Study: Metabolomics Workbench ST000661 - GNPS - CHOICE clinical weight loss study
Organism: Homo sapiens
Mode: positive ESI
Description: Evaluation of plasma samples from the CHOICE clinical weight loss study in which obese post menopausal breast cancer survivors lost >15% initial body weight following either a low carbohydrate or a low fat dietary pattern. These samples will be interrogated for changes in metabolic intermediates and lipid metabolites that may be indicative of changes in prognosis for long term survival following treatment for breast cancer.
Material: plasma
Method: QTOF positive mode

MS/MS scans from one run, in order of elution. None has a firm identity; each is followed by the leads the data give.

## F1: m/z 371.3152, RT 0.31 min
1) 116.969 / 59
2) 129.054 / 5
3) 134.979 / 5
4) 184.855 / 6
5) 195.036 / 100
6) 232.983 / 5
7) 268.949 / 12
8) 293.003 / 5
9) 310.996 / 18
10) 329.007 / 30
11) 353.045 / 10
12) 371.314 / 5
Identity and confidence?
Ion formula probably C22H43O4+. The call may need more than this one scan. Some main peaks are unassigned, so the spectrum may be mixed.

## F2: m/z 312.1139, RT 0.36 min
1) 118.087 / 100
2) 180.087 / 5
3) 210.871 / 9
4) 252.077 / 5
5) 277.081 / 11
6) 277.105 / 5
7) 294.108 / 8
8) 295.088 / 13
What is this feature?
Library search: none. Formula candidates: C18H19NO2P+ (score 0.48, explains 31%). Neutral losses: NH3 to 295.088. By mass alone: 118.087 C5H12NO2+.

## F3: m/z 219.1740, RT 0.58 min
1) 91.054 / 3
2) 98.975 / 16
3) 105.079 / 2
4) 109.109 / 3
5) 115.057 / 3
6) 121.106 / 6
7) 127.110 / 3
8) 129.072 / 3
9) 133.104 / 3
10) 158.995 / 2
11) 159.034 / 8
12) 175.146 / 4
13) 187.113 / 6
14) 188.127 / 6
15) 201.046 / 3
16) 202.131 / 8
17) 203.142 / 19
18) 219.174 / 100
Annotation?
Ion formula probably C15H23O+. The call may need more than this one scan.

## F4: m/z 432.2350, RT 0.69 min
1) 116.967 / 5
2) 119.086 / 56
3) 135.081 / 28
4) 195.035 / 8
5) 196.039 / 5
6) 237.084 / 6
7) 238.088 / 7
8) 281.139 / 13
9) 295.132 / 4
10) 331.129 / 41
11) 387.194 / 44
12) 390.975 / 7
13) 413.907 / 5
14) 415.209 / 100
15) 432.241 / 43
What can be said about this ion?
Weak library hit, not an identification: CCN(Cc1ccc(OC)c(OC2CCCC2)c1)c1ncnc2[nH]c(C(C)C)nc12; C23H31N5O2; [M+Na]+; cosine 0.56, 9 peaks. No formula scored well. Neutral losses: NH3 to 415.209. By mass alone: 135.081 C9H11O+, 119.086 C9H11+.

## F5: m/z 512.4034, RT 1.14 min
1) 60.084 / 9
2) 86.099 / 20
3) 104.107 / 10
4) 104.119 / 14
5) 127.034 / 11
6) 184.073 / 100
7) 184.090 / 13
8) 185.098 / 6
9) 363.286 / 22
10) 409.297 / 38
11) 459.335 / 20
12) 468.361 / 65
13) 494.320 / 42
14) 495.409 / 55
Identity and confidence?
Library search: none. No formula scored well. By mass alone: 104.119 C4H14N3+, 104.107 C5H14NO+.

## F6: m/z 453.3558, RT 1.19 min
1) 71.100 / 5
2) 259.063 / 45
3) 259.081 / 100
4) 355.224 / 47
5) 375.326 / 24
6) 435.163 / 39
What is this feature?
Ion formula probably C27H49O5+. Another ion of the same compound would help confirm this. Some main peaks are unassigned, so the spectrum may be mixed.

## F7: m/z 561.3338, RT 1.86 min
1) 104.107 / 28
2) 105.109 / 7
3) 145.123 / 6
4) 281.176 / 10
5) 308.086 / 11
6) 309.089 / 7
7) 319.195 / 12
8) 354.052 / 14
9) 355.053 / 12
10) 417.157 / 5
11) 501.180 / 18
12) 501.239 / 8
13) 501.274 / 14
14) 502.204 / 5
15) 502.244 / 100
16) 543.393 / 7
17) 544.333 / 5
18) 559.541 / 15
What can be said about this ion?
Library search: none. No formula scored well. By mass alone: 145.123 C8H17O2+, 104.107 C5H14NO+.

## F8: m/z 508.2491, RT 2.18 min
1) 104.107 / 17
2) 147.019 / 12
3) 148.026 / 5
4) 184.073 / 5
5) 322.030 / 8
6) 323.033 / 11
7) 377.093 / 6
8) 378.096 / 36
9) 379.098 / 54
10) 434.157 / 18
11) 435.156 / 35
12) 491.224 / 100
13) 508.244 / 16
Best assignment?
Ion formula probably C23H42NO7P2+. The selected precursor is its M+2 isotope peak.
